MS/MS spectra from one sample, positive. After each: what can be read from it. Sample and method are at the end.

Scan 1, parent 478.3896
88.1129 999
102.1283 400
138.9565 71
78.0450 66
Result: Ion formula C29H52NO4+; adduct and structure open. Class: Steroids and steroid derivatives. A better scan would help confirm this. Confidence 0.91. RT = 3.3 min Energy setting: 40.
Annotated peaks: m/z 102.1283 C6H16N+ | m/z 88.1129 C5H14N+

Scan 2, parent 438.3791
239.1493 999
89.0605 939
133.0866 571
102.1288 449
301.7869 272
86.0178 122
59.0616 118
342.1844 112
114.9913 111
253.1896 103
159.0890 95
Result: Ion formula C23H52NO6+; adduct and structure open. Class: Organooxygen compounds. Confidence 0.96. RT = 3.2 min Energy setting: 40.

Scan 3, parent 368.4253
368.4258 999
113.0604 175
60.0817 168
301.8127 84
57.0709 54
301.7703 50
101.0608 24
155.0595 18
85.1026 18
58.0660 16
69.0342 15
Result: Best ion formula, uncertain: C25H54N+. A better scan would help confirm this. RT = 3.4 min Energy setting: 40.

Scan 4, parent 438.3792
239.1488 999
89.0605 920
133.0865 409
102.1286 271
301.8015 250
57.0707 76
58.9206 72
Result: Best ion formula, uncertain: C23H52NO6+. Class: Organooxygen compounds. Confidence 0.75. RT = 3.3 min Energy setting: 40.
Annotated peaks: m/z 57.0707 C4H9+

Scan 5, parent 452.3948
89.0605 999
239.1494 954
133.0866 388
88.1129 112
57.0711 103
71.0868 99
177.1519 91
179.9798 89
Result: [M+NH4]+ of C24H50O6; probably CCCCCCCCCCCCCCOCCOCCOCCOCCOCCO or a near isomer. Class: Organooxygen compounds. Confidence 0.74. RT = 3.2 min Energy setting: 40.
Possible structures for C24H50O6 [M+NH4]+ (probability): CCCCCCCCCCCCCCOCCOCCOCCOCCOCCO (0.74) | other (0.26)
Annotated peaks: m/z 71.0868 C5H11+ | m/z 57.0711 C4H9+

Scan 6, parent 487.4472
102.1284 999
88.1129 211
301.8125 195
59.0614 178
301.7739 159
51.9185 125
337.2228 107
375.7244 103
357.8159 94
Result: By mass alone: 102.1284 C6H16N+, 88.1129 C5H14N+. Candidate ion formulas, none certain: C28H59N2O4+, score 0.35. RT = 3.1 min Energy setting: 40.

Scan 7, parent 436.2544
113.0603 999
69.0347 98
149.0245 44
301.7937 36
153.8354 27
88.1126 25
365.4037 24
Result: C20H38NO9+; most likely C20H34O9 as [M+NH4]+. No structure assigned. Class: Carboxylic acids and derivatives. Confidence 0.87. RT = 3.3 min Energy setting: 40.
Possible structures for C20H34O9 [M+NH4]+ (probability): C=C(C)C(=O)OCCOCCOCCOCCOCCOCCOC(=O)C(=C)C (0.57) | other (0.43)
Annotated peaks: m/z 149.0245 C8H5O3+ | m/z 113.0603 C6H9O2+ | m/z 69.0347 C4H5O+

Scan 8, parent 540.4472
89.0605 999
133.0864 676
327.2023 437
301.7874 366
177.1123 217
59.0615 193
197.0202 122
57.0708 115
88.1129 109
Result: [M+NH4]+ of C28H58O8; a weak lead is CCCCCCCCCCCCCCOCCOCCOCCOCCOCCOCCOCCO or something close to it. Class: Organooxygen compounds. Confidence 0.58. RT = 3.3 min Energy setting: 40.
Possible structures for C28H58O8 [M+NH4]+ (probability): CCCCCCCCCCCCCCOCCOCCOCCOCCOCCOCCOCCO (0.58) | other (0.42)
Annotated peaks: m/z 327.2023 C14H31O8+ | m/z 57.0708 C4H9+

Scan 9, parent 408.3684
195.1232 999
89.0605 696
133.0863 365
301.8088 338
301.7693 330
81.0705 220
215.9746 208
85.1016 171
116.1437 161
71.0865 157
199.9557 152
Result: C22H50NO5+; most likely C22H46O5 as [M+NH4]+. No structure assigned. Confidence 0.72. RT = 3.2 min Energy setting: 40.
Possible structures for C22H46O5 [M+NH4]+ (probability): 2-[2-[2-(2-tetradecoxyethoxy)ethoxy]ethoxy]ethanol, CCCCCCCCCCCCCCOCCOCCOCCOCCO (0.40) | other (0.60)
Annotated peaks: m/z 195.1232 C8H19O5+ | m/z 85.1016 C6H13+ | m/z 81.0705 C6H9+ | m/z 71.0865 C5H11+

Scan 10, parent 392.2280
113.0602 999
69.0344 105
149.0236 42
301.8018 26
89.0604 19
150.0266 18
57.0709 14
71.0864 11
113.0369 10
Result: Tentatively C=C(C)C(=O)OCCOCCOCCOCCOCCOC(=O)C(=C)C (C18H30O8, [M+NH4]+). Confidence 0.68. RT = 3.2 min Energy setting: 40.
Possible structures for C18H30O8 [M+NH4]+ (probability): C=C(C)C(=O)OCCOCCOCCOCCOCCOC(=O)C(=C)C (0.68) | other (0.32)
Annotated peaks: m/z 149.0236 C8H5O3+ | m/z 113.0602 C6H9O2+ | m/z 69.0344 C4H5O+

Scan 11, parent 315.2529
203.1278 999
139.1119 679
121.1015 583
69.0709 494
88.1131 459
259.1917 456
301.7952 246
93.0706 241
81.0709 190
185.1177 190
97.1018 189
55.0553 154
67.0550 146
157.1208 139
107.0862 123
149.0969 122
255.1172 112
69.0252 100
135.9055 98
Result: Tentatively Dibutyl sebacate, CCCCOC(=O)CCCCCCCCC(=O)OCCCC (C18H34O4, [M+H]+). Class: Fatty Acyls. Confidence 0.68. RT = 3.2 min Energy setting: 40.
Possible structures for C18H34O4 [M+H]+ (probability): Dibutyl sebacate, CCCCOC(=O)CCCCCCCCC(=O)OCCCC (0.68) | 1-O-butyl 10-O-(2-methylpropyl) decanedioate, CCCCOC(=O)CCCCCCCCC(=O)OCC(C)C (0.04) | other (0.28)
Annotated peaks: m/z 259.1917 C14H27O4+ (loss of C4H8) | m/z 185.1177 C10H17O3+ | m/z 149.0969 C10H13O+ | m/z 139.1119 C9H15O+ | m/z 121.1015 C9H13+ | m/z 107.0862 C8H11+ | m/z 97.1018 C7H13+ | m/z 93.0706 C7H9+ | m/z 81.0709 C6H9+ | m/z 69.0709 C5H9+ | m/z 67.0550 C5H7+ | m/z 55.0553 C4H7+

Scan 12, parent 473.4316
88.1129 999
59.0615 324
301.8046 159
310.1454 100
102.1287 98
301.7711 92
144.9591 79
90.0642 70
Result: By mass alone: 102.1287 C6H16N+, 88.1129 C5H14N+. RT = 3.1 min Energy setting: 40.

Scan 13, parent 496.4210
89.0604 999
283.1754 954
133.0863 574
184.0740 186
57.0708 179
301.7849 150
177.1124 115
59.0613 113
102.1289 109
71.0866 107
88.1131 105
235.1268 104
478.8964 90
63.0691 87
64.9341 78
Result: C26H58NO7+; most likely C26H54O7 as [M+NH4]+. No structure assigned. Confidence 0.87. RT = 3.2 min Energy setting: 40.
Possible structures for C26H54O7 [M+NH4]+ (probability): 3,6,9,12,15,18-Hexaoxadotriacontan-1-ol, CCCCCCCCCCCCCCOCCOCCOCCOCCOCCOCCO (0.30) | CCCCCCCCCCCCC(C)OCCOCCOCCOCCOCCOCCO (in silico) (0.07) | other (0.63)
Annotated peaks: m/z 71.0866 C5H11+ | m/z 57.0708 C4H9+

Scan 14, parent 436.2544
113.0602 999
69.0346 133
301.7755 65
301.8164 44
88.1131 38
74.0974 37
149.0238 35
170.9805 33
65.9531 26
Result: Tentatively C=C(C)C(=O)OCCOCCOCCOCCOCCOCCOC(=O)C(=C)C (C20H34O9, [M+NH4]+). Class: Carboxylic acids and derivatives. Confidence 0.67. RT = 3.2 min Energy setting: 40.
Possible structures for C20H34O9 [M+NH4]+ (probability): C=C(C)C(=O)OCCOCCOCCOCCOCCOCCOC(=O)C(=C)C (0.67) | other (0.33)
Annotated peaks: m/z 113.0602 C6H9O2+ | m/z 69.0346 C4H5O+

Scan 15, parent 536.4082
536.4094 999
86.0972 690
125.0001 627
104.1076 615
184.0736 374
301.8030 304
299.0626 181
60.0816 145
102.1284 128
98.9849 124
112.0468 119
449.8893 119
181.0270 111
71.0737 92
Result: C28H59NO6P+; most likely C28H58NO6P as [M+H]+. No structure assigned. Class: Glycerophospholipids. Confidence 0.88. RT = 3.4 min Energy setting: 40.
Possible structures for C28H58NO6P [M+H]+ (probability): CCCCCCCCCCCCCCCCCCOCC(CP(=O)([O-])OCC[N+](C)(C)C)OC(C)=O (0.06) | CCCCCCCCCCCCC=CCCCCCOCC(COP(=O)([O-])OCC[N+](C)(C)C)OC (0.05) | other (0.89)
Annotated peaks: m/z 536.4094 C28H59NO6P+ (precursor) | m/z 184.0736 C5H15NO4P+ | m/z 181.0270 C5H10O5P+ | m/z 125.0001 C2H6O4P+ | m/z 104.1076 C5H14NO+ | m/z 102.1284 C6H16N+ | m/z 98.9849 H4O4P+ | m/z 86.0972 C5H12N+ | m/z 60.0816 C3H10N+

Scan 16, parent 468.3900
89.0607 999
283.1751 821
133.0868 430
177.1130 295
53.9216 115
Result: C24H54NO7+; most likely C24H50O7 as [M+NH4]+. No structure assigned. Class: Organooxygen compounds. Confidence 0.77. RT = 3.3 min Energy setting: 40.
Possible structures for C24H50O7 [M+NH4]+ (probability): Hexaethylene glycol monododecyl ether, CCCCCCCCCCCCOCCOCCOCCOCCOCCOCCO (0.14) | CCCCCCCCCCC(C)OCCOCCOCCOCCOCCOCCO (in silico) (0.10) | CC(C)CC(C)CC(CC(C)C)OCCOCCOCCOCCOCCOCCO (0.05) | other (0.71)

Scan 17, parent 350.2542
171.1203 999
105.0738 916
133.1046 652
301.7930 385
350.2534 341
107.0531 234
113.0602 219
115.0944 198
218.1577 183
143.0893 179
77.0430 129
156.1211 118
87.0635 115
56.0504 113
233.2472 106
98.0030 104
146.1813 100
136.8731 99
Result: By mass alone: 113.0602 C6H9O2+, 56.0504 C3H6N+. RT = 3.3 min Energy setting: 40.

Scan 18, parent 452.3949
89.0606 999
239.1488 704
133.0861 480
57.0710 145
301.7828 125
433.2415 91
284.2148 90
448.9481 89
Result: C24H54NO6+; most likely C24H50O6 as [M+NH4]+. No structure assigned. Class: Organooxygen compounds. A better scan would help confirm this. Confidence 0.90. RT = 3.3 min Energy setting: 40.
Possible structures for C24H50O6 [M+NH4]+ (probability): CCCCCCCCCCCCCCOCCOCCOCCOCCOCCO (0.46) | other (0.54)
Annotated peaks: m/z 57.0710 C4H9+

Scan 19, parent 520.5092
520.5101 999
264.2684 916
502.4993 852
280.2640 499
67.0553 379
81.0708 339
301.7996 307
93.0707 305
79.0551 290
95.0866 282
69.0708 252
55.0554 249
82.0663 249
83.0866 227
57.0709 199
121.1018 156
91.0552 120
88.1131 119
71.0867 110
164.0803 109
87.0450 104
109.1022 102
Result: Ion formula C34H66NO2+; adduct and structure open. Confidence 0.99. RT = 3.2 min Energy setting: 40.
Annotated peaks: m/z 520.5101 C34H66NO2+ (precursor) | m/z 121.1018 C9H13+ | m/z 109.1022 C8H13+ | m/z 95.0866 C7H11+ | m/z 93.0707 C7H9+ | m/z 91.0552 C7H7+ | m/z 88.1131 C5H14N+ | m/z 87.0450 C4H7O2+ | m/z 83.0866 C6H11+ | m/z 82.0663 C5H8N+ | m/z 81.0708 C6H9+ | m/z 79.0551 C6H7+ | m/z 71.0867 C5H11+ | m/z 69.0708 C5H9+ | m/z 67.0553 C5H7+ | m/z 57.0709 C4H9+ | m/z 55.0554 C4H7+

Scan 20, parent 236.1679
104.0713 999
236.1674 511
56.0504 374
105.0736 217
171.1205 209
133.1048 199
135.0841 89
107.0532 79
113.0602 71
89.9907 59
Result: By mass alone: 104.0713 C4H10NO2+. RT = 3.3 min Energy setting: 40.

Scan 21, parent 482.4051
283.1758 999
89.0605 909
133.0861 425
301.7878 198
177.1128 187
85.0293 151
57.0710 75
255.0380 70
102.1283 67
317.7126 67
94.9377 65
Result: C25H56NO7+; most likely C25H52O7 as [M+NH4]+. No structure assigned. Class: Organooxygen compounds. Confidence 0.91. RT = 3.2 min Energy setting: 40.
Possible structures for C25H52O7 [M+NH4]+ (probability): CCCCCCCCCCCCCOCCOCCOCCOCCOCCOCCO (0.28) | CCCCCCCCCCCC(C)OCCOCCOCCOCCOCCOCCO (in silico) (0.06) | other (0.66)
Annotated peaks: m/z 85.0293 C4H5O2+ | m/z 57.0710 C4H9+

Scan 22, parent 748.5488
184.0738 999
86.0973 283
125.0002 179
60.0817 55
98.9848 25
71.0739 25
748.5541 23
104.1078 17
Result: Likely the lipid PC 32:1;O (C40H78NO9P, [M+H]+). Confidence 0.81. RT = 3.3 min Energy setting: 40.
Annotated peaks: m/z 748.5541 C40H79NO9P+ (precursor) | m/z 184.0738 C5H15NO4P+ | m/z 125.0002 C2H6O4P+ | m/z 86.0973 C5H12N+ | m/z 60.0817 C3H10N+

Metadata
Organism: Homo sapiens
Mass spectrometer: Thermo Q Exactive HF hybrid Orbitrap
Study design: Human A549 lung cells were infected with the obligate intracellular bacterium Rickettsia parkeri or mock-infected, and analysed by metabolomics and lipidomics after 4 days. The aim was to find host metabolic pathways depleted in infected cells that match pathways predicted to be lost in Rickettsiaceae.
Treatment: mock infection (DMEM only)
Strain: A549
Time: 4 days
Material: A549 cells
Data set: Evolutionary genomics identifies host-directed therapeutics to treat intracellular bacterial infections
